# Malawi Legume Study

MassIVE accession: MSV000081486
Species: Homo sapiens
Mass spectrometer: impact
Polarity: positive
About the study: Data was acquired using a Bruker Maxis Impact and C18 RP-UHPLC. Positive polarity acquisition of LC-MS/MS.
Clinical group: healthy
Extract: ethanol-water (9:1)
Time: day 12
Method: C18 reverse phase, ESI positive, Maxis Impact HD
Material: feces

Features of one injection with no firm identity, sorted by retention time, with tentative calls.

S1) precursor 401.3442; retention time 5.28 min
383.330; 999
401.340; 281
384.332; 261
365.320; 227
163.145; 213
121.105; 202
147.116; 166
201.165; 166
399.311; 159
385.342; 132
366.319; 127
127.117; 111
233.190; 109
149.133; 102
Ion formula probably C27H45O2+.
Fragment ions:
m/z 147.116 C11H15+
m/z 149.133 C11H17+
m/z 201.165 C15H21+
m/z 233.190 C16H25O+ (C11H20O lost)
m/z 365.320 C27H41+ (2 H2O lost)
m/z 383.330 C27H43O+ (H2O lost)
m/z 401.340 C27H45O2+ precursor
Structure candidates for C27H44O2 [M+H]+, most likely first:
25% alfacalcidol, C=C1C(=CC=C2CCCC3(C)C2CCC3C(C)CCCC(C)C)CC(O)CC1O
5% 25-epoxycholesterol, CC(CCC1OC1(C)C)C1CCC2C3CC=C4CC(O)CCC4(C)C3CCC12C
4% C=C(CCC=C(C)C)C1CCC2C3CC(O)C4CC(O)CCC4(C)C3CCC12C
66% not listed

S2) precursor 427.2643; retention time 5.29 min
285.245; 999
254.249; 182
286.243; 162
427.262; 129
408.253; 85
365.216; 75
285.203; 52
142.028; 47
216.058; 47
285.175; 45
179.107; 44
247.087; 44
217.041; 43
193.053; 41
Mass differences fit C2H8NO4P to 286.243. Tentative formulas, best first: C22H39N2O4S+ (81% of fragment height).

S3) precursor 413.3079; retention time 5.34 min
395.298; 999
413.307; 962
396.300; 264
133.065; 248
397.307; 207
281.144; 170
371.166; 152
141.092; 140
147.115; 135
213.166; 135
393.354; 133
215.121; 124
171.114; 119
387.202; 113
Ion formula probably C27H41O3+.
Fragment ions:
m/z 133.065 C9H9O+
m/z 141.092 C8H13O2+
m/z 213.166 C16H21+
m/z 395.298 C27H39O2+ (H2O lost)
m/z 413.307 C27H41O3+ precursor
Structure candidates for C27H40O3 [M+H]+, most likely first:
25% Calcipotriol, C=C1C(=CC=C2CCCC3(C)C2CCC3C(C)C=CC(O)C2CC2)CC(O)CC1O
10% CC(CO)CC1=C2CC3C4CC=C5CC(O)CCC5(C)C4CCC3(C)C2C(C)C1=O
65% not listed

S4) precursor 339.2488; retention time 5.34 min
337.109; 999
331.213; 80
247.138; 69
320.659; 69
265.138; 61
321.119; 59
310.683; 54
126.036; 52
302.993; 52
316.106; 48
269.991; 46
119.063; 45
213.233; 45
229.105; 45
Ion formula probably C18H36NaO4+. A better scan would help confirm this. Much of the strong signal is not assigned to this ion.

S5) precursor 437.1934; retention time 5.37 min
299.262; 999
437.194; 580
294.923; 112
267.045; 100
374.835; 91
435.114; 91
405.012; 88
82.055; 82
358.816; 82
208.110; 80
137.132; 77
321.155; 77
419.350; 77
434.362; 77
Ion formula probably C24H30NaO6+. A better scan would help confirm this. Much of the strong signal is not assigned to this ion.

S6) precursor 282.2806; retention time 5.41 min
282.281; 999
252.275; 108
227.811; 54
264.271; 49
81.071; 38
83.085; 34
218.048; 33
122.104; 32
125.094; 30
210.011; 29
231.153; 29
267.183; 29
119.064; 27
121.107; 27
Likely formula C18H35NO ([M+H]+, ion C18H36NO+).

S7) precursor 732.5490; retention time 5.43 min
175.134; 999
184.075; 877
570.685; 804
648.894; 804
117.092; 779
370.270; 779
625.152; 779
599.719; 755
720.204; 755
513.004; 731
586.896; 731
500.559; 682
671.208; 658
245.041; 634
Ion formula probably C40H79NO8P+. A better scan would help confirm this. Much of the strong signal is not assigned to this ion.

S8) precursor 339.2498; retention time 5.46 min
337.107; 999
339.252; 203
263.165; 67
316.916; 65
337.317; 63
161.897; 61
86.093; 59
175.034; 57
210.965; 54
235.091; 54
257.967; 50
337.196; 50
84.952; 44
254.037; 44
Ion formula probably C18H36NaO4+. A better scan would help confirm this. Much of the strong signal is not assigned to this ion.

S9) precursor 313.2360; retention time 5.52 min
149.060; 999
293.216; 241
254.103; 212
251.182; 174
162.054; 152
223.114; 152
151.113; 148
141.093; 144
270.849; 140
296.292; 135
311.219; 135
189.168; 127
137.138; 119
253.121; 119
Unassigned.

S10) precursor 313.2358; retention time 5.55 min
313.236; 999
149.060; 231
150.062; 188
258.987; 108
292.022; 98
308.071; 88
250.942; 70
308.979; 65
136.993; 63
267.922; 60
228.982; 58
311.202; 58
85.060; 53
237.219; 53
Ion formula probably C18H33O4+. A better scan would help confirm this.

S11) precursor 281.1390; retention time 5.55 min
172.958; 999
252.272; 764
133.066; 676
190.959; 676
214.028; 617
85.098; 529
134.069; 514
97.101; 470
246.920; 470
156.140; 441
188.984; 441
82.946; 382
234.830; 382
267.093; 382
Ion formula probably C15H21O5+. A better scan would help confirm this. Much of the strong signal is not assigned to this ion.

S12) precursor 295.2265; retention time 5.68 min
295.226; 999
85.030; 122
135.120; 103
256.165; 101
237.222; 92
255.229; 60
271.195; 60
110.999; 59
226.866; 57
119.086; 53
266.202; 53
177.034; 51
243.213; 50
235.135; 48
Ion formula probably C18H31O3+. A better scan would help confirm this.

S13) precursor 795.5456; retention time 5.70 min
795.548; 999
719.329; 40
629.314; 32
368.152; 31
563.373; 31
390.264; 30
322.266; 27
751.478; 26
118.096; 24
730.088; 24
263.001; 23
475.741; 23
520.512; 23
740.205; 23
Ion formula probably C39H80NaO14+. This ion alone may not settle the call.

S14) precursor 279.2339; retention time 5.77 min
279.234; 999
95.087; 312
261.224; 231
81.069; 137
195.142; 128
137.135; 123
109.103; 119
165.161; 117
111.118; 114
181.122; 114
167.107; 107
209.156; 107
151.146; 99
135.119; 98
The ion is C18H31O2+.

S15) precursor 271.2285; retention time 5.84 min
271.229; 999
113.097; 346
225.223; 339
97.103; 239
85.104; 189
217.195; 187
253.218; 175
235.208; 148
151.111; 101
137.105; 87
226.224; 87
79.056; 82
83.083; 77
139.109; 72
Mass differences fit H2O to 253.218, 2 H2O to 235.208, CH2O2 to 225.223, 3 H2O to 217.195. Fragments with one fitting formula: 97.103 C7H13+.

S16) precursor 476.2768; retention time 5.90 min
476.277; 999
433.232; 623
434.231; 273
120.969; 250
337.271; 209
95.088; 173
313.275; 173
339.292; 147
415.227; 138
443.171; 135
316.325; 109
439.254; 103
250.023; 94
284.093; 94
Probably LPE 16:0, C21H44NO7P, as [M+Na]+.
Fragment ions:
m/z 120.969 C2H2O4P+
m/z 284.093 C9H19NO7P+ (C12H25Na lost)
m/z 313.275 C19H37O3+ (C2H7NNaO4P lost)
m/z 316.325 C19H42NO2+ (C2H2NaO5P lost)
m/z 337.271 C19H38NaO3+ (C2H6NO4P lost)
m/z 339.292 C19H40NaO3+ (C2H4NO4P lost)
m/z 415.227 C19H37NaO6P+ (C2H7NO lost)
m/z 433.232 C19H39NaO7P+ (C2H5N lost)
m/z 434.231 C18H38NNaO7P+ (C3H6 lost)
m/z 476.277 C21H44NNaO7P+ precursor

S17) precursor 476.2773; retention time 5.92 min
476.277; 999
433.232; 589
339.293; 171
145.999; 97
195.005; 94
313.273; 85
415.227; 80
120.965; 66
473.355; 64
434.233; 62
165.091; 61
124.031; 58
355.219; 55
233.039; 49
A weak lead: LPE 16:0, C21H44NO7P, [M+Na]+.
Fragment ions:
m/z 145.999 C2H6NNaO3P+
m/z 313.273 C19H37O3+ (C2H7NNaO4P lost)
m/z 415.227 C19H37NaO6P+ (C2H7NO lost)
m/z 433.232 C19H39NaO7P+ (C2H5N lost)
m/z 476.277 C21H44NNaO7P+ precursor

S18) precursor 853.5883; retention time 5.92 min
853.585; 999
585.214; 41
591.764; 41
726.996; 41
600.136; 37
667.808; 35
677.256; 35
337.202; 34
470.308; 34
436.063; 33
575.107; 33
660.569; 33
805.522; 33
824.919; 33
Ion formula probably C42H86NaO15+. This ion alone may not settle the call.

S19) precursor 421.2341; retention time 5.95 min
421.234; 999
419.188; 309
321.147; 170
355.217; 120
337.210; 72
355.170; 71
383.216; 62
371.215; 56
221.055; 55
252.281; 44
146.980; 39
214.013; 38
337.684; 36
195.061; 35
The ion is C18H39NaO7P+. A better scan would help confirm this.

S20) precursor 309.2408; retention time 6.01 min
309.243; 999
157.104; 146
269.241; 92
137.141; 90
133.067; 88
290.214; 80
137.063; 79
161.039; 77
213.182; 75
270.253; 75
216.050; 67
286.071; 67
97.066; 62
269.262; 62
Ion formula probably C19H33O3+. A better scan would help confirm this.

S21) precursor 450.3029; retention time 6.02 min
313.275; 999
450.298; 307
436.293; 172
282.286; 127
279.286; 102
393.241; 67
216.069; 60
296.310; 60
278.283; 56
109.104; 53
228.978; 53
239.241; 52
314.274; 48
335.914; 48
Ion formula probably C22H45NO6P+. A better scan would help confirm this.
Fragment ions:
m/z 109.104 C8H13+
m/z 239.241 C16H31O+
m/z 313.275 C19H37O3+ (C3H8NO3P lost)
m/z 314.274 C18H36NO3+ (C4H9O3P lost)
m/z 393.241 C19H38O6P+ (C3H7N lost)
m/z 450.298 C22H45NO6P+ precursor

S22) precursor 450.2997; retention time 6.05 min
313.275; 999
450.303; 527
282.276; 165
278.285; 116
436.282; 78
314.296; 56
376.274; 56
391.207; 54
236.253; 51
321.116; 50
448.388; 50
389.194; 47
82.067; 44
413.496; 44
A weak lead: LPE O-17:2, C22H44NO6P, [M+H]+. A better scan would help confirm this.
Fragment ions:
m/z 82.067 C5H8N+
m/z 278.285 C19H36N+ (C3H9O6P lost)
m/z 313.275 C19H37O3+ (C3H8NO3P lost)
m/z 436.282 C21H43NO6P+ (CH2 lost)
m/z 450.303 C22H45NO6P+ precursor

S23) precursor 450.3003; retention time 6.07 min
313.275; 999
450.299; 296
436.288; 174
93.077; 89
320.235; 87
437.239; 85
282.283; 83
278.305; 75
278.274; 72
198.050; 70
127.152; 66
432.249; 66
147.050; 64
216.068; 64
A weak lead: LPE O-17:2, C22H44NO6P, [M+H]+. A better scan would help confirm this.
Fragment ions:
m/z 282.283 C18H36NO+ (C4H9O5P lost)
m/z 313.275 C19H37O3+ (C3H8NO3P lost)
m/z 320.235 C16H35NO3P+ (C6H10O3 lost)
m/z 436.288 C21H43NO6P+ (CH2 lost)
m/z 450.299 C22H45NO6P+ precursor

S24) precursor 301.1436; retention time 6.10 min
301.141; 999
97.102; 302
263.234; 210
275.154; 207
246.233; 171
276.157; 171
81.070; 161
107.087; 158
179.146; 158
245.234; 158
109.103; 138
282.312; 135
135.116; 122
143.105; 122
Ion formula probably C16H22NaO4+. A better scan would help confirm this.

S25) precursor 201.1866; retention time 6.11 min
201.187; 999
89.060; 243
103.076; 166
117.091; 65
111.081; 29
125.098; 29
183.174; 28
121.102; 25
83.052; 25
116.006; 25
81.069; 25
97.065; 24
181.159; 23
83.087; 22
Likely formula C12H24O2 ([M+H]+, ion C12H25O2+).
Fragment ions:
m/z 81.069 C6H9+ (C6H16O2 lost)
m/z 83.087 C6H11+ (C6H14O2 lost)
m/z 97.065 C6H9O+ (C6H16O lost)
m/z 103.076 C5H11O2+ (C7H14 lost)
m/z 117.091 C6H13O2+ (C6H12 lost)
m/z 121.102 C9H13+ (C3H12O2 lost)
m/z 183.174 C12H23O+ (H2O lost)
m/z 201.187 C12H25O2+ precursor
Structure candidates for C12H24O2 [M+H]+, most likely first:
30% Dodecanoic acid, CCCCCCCCCCCC(=O)O
70% not listed

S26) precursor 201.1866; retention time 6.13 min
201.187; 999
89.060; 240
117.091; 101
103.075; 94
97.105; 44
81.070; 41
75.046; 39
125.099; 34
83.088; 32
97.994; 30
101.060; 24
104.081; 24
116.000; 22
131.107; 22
Ion formula probably C12H25O2+.
Fragment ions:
m/z 75.046 C3H7O2+ (C9H18 lost)
m/z 81.070 C6H9+ (C6H16O2 lost)
m/z 83.088 C6H11+ (C6H14O2 lost)
m/z 101.060 C5H9O2+ (C7H16 lost)
m/z 103.075 C5H11O2+ (C7H14 lost)
m/z 117.091 C6H13O2+ (C6H12 lost)
m/z 131.107 C7H15O2+ (C5H10 lost)
m/z 201.187 C12H25O2+ precursor
Structure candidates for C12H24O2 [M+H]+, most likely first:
36% Dodecanoic acid, CCCCCCCCCCCC(=O)O
11% Ethyl decanoate, CCCCCCCCCC(=O)OCC
4% Methyl undecanoate, CCCCCCCCCCC(=O)OC
49% not listed

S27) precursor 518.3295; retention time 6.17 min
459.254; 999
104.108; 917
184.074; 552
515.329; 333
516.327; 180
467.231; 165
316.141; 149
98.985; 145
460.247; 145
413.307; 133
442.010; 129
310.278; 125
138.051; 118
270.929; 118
A weak lead: LPC 16:0, C24H50NO7P, [M+Na]+. A better scan would help confirm this.
Fragment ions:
m/z 104.108 C5H14NO+
m/z 413.307 C20H46O6P+ (C4H4NNaO lost)
m/z 459.254 C21H41NaO7P+ (C3H9N lost)
m/z 460.247 C20H40NNaO7P+ (C4H10 lost)

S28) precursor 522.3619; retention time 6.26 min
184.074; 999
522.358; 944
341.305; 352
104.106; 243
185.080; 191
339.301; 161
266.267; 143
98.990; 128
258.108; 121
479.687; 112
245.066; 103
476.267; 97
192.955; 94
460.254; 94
The ion is C26H53NO7P+. A better scan would help confirm this.
Fragment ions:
m/z 104.106 C5H14NO+
m/z 184.074 C5H15NO4P+
m/z 341.305 C21H41O3+ (C5H12NO4P lost)
m/z 522.358 C26H53NO7P+ precursor

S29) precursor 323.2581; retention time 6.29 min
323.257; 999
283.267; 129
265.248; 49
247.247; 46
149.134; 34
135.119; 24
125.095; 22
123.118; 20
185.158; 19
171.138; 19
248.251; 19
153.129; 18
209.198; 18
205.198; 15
Ion formula probably C18H36NaO3+.
Fragment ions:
m/z 123.118 C9H15+
m/z 135.119 C10H15+ (C8H21NaO3 lost)
m/z 149.134 C11H17+ (C7H19NaO3 lost)
m/z 153.129 C10H17O+ (C8H19NaO2 lost)
m/z 171.138 C10H19O2+ (C8H17NaO lost)
m/z 205.198 C15H25+ (C3H11NaO3 lost)
m/z 283.267 C18H35O2+ (HNaO lost)
m/z 323.257 C18H36NaO3+ precursor
